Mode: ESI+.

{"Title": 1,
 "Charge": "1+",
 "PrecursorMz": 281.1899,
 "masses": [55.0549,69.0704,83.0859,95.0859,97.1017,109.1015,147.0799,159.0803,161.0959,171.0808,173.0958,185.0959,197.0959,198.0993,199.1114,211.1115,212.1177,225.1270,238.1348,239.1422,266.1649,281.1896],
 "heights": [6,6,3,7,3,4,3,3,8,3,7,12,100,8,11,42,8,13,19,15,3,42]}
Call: Small ions: 95.0859 C7H11+, 69.0704 C5H9+, 55.0549 C4H7+. It comes off at 5.1 min.

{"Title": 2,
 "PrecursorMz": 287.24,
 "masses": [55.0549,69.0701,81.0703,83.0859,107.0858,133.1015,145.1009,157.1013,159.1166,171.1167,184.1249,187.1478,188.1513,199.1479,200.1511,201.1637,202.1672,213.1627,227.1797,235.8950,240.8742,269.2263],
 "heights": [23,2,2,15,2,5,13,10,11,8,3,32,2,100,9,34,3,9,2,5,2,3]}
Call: Small ions: 83.0859 C6H11+, 55.0549 C4H7+. It comes off at 4.8 min.

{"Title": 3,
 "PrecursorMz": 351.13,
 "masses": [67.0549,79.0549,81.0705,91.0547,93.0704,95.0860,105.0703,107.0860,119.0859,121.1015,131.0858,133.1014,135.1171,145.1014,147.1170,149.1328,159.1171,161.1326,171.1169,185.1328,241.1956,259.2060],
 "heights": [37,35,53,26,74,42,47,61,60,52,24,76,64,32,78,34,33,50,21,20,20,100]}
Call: Small ions: 171.1169 C13H15+, 161.1326 C12H17+, 159.1171 C12H15+, 149.1328 C11H17+, 131.0858 C10H11+, 119.0859 C9H11+, 107.0860 C8H11+, 105.0703 C8H9+, 95.0860 C7H11+, 93.0704 C7H9+, 91.0547 C7H7+, 81.0705 C6H9+, 79.0549 C6H7+, 67.0549 C5H7+. It comes off at 4.9 min.

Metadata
Organism: Euphorbiaceae
Instrument: Q-Exactive Plus
Preparation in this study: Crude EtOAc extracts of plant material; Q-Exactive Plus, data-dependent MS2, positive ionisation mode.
Setting: New Caledonia
Material: plant crude extract
Method: Q-Exactive Plus, ddMS2, positive mode
Extract: ethyl acetate
Project: New Caledonian Euphorbiaceae part1
